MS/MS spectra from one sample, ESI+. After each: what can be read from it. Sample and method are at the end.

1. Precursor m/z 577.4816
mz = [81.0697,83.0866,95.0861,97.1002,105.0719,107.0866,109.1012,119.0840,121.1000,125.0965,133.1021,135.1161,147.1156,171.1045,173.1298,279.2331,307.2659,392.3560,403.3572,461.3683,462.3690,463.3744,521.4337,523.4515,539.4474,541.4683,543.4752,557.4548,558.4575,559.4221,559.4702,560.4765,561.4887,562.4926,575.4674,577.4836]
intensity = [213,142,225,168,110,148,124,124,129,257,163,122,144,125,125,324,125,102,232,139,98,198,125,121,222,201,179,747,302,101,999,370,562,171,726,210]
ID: The ion is C36H65O5+. A better scan would help confirm this. Retention 11.9 min.

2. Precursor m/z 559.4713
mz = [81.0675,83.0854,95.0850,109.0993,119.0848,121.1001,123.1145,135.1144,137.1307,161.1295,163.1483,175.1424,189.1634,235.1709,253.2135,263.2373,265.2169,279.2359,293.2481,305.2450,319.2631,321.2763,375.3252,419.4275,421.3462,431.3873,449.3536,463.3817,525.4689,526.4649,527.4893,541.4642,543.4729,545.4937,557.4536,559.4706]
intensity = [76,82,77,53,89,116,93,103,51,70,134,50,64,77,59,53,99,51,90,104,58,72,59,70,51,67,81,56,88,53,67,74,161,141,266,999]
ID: Best ion formula, uncertain: C36H63O4+. Retention 12.1 min.

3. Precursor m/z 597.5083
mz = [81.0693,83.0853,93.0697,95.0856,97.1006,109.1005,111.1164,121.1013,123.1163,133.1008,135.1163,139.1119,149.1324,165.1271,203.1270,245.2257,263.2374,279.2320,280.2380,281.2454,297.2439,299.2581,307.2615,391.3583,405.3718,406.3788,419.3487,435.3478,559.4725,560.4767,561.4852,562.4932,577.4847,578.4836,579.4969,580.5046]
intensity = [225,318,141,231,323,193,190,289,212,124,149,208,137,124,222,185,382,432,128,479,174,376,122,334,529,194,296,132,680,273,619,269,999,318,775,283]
ion = ["C6H9+","C6H11+","C7H9+","C7H11+","C7H13+","C8H13+","C8H15+","C9H13+","C9H15+","C10H13+","C10H15+","C9H15O+","C11H17+","C11H17O+","C10H19O4+","C18H29+","C18H31O+","C18H31O2+","","","","C18H35O3+","","","C27H49O2+","","","","","","C36H65O4+","C36H66O4+•","","","C36H67O5+",""]
ID: Best ion formula, uncertain: C36H69O6+. Estimated probability 0.76. Retention 11.8 min.

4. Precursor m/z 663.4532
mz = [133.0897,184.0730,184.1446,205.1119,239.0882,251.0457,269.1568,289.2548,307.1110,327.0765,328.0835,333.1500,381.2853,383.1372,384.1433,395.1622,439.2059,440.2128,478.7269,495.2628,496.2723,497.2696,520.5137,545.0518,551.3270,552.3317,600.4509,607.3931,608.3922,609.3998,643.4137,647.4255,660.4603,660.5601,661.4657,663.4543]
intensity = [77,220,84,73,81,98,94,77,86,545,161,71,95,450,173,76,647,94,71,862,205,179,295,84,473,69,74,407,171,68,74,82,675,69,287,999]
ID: The ion is C42H64O4P+. Retention 12.1 min.

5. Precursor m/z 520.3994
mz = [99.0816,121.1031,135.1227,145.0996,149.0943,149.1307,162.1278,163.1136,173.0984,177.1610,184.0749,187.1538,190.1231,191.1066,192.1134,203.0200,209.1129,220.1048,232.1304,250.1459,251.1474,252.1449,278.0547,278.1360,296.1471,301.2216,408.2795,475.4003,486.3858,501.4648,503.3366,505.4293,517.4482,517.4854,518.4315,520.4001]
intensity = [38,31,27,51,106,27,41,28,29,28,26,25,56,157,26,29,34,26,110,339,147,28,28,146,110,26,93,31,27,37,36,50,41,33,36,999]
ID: By mass alone: 162.1278 C11H16N+. Retention 12.3 min.

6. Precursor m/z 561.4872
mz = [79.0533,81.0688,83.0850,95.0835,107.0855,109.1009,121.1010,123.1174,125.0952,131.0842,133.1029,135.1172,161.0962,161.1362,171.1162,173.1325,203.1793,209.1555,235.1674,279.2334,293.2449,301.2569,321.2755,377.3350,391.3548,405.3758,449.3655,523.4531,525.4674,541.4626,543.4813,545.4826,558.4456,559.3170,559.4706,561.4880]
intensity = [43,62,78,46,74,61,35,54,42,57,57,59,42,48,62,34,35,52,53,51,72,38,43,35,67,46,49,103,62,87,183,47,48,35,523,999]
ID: The ion is C36H65O4+. Retention 11.9 min.

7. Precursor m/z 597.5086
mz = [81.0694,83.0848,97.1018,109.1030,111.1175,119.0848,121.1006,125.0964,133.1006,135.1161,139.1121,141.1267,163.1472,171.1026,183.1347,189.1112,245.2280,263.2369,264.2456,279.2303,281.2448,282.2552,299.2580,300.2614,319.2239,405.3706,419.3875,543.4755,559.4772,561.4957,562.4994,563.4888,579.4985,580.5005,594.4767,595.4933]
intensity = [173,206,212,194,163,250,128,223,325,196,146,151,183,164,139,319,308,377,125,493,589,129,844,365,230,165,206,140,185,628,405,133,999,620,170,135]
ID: Best ion formula, uncertain: C36H69O6+. Retention 12.1 min.

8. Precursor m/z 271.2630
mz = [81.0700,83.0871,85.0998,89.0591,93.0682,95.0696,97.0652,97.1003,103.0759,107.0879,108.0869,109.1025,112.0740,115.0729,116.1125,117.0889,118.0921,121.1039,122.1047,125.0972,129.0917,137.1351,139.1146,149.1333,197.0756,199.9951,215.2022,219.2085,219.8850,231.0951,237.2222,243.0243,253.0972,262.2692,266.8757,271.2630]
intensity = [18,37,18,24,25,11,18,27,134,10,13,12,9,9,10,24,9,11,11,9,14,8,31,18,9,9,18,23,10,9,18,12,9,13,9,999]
ion = ["C6H9+","","","","","","C6H9O+","C7H13+","C5H11O2+","","","","","","","","","","","","C7H13O2+","","","C11H17+","","","","","","","","","","","","C17H35O2+ precursor"]
ID: Tentatively Methyl hexadecanoate, CCCCCCCCCCCCCCCC(=O)OC or a related isomer (C17H34O2, [M+H]+). Likely class: Fatty Acyls. Estimated probability 0.70. Retention 11.9 min.
Structure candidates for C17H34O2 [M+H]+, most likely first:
  Methyl hexadecanoate, CCCCCCCCCCCCCCCC(=O)OC, p=26%
  Ethyl pentadecanoate, CCCCCCCCCCCCCCC(=O)OCC, p=4%
  something else, p=70%

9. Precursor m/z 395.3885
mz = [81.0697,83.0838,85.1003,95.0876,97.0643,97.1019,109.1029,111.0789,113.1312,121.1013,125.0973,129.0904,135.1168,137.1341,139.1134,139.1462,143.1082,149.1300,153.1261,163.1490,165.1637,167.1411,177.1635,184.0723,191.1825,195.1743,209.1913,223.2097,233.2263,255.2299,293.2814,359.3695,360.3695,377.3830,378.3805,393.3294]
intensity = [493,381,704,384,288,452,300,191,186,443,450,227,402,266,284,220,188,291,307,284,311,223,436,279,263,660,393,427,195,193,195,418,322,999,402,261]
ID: Best ion formula, uncertain: C26H51O2+. A better scan would help confirm this. Retention 12.0 min.

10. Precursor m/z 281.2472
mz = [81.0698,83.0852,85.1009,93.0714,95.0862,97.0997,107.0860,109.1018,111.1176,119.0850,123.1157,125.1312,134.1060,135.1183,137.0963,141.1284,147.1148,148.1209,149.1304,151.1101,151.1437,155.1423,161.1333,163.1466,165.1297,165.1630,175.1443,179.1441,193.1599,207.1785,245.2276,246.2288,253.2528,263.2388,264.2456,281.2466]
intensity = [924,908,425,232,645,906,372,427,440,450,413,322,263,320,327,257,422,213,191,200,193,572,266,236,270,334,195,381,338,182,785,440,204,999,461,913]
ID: The ion is C18H33O2+. Possibly formed in the source. Retention 11.8 min.

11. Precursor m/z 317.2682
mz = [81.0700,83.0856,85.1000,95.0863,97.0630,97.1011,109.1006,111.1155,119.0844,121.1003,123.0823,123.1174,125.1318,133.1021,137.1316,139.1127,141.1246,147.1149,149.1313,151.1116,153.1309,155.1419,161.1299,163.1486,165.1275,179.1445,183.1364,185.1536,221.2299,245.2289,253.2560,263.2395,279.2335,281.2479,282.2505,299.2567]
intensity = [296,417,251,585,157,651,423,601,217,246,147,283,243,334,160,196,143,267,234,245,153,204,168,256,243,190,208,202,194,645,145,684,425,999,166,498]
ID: Likely formula C18H36O4 ([M+H]+, ion C18H37O4+). Retention 11.8 min.

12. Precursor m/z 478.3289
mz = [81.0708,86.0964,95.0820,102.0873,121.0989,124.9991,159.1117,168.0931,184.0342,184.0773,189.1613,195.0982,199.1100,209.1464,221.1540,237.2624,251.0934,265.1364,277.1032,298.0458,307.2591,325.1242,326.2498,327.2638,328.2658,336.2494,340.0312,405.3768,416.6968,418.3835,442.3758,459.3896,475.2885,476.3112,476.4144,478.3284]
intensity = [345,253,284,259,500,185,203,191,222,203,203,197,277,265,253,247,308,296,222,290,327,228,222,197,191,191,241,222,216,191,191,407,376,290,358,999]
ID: Best ion formula, uncertain: C24H49NO6P+. A better scan would help confirm this. Retention 12.3 min.

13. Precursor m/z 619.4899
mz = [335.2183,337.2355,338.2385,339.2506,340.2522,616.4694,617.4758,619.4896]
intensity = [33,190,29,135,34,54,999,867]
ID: Best ion formula, uncertain: C36H68NaO6+. A better scan would help confirm this. Retention 11.7 min.

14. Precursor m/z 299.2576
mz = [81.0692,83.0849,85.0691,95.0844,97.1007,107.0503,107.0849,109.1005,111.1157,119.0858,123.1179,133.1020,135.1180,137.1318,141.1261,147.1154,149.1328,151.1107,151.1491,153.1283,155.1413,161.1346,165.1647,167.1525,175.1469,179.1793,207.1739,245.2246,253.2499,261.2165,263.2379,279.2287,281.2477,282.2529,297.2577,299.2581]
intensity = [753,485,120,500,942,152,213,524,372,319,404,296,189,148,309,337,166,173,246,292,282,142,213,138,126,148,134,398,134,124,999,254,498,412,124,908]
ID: The ion is C18H35O3+. Retention 11.8 min.

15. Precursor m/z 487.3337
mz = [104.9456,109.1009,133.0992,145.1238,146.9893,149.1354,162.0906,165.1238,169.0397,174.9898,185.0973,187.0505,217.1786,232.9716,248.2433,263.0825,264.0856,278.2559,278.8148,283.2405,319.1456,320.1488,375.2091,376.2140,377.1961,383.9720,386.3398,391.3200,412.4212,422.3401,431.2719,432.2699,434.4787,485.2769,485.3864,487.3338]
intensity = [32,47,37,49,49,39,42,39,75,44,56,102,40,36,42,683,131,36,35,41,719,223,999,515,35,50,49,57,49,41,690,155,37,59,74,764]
ion = ["","C8H13+","","","","","","","","","","","","","","C14H16O3P+","","","","","C18H24O3P+","","C22H32O3P+","","","","","","","","C26H40O3P+","","","","","C30H48O3P+ precursor"]
ID: Likely formula C30H47O3P ([M+H]+, ion C30H48O3P+). Likely class: Benzene and substituted derivatives. Estimated probability 0.79. Retention 12.1 min.
Structure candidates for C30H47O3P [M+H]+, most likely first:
  CCP(=O)(Oc1ccc(C(C)(C)C)cc1C(C)(C)C)Oc1ccc(C(C)(C)C)cc1C(C)(C)C (in silico), p=13%
  bis(2,4-ditert-butylphenyl) ethyl phosphite, CCOP(Oc1ccc(C(C)(C)C)cc1C(C)(C)C)Oc1ccc(C(C)(C)C)cc1C(C)(C)C, p=6%
  bis(2,4-ditert-butyl-6-methylphenyl) hydrogen phosphite, Cc1cc(C(C)(C)C)cc(C(C)(C)C)c1OP(O)Oc1c(C)cc(C(C)(C)C)cc1C(C)(C)C, p=4%
  something else, p=77%

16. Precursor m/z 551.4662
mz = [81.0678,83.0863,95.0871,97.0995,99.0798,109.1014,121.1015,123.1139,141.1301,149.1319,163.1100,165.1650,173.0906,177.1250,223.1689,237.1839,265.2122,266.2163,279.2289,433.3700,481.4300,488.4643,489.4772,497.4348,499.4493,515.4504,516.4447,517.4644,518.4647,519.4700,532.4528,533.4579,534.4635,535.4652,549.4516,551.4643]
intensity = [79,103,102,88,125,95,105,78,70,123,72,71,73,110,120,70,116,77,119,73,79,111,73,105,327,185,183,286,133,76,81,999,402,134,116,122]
ion = ["","C6H11+","","","C6H11O+","C8H13+","C9H13+","","","C11H17+","","","","","C14H23O2+","C15H25O2+","","","","","","","","C34H57O2+","","","","","","","","C34H61O4+","","","","C34H63O5+ precursor"]
ID: Best ion formula, uncertain: C34H63O5+. Estimated probability 0.60. Retention 12.0 min.

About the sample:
Organism or sample type: Homo sapiens
Acquired on: maXis 4G
Preparation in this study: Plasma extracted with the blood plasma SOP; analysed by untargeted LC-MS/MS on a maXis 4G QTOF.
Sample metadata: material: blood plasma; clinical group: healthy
Project: Nobel twin study blood plasma
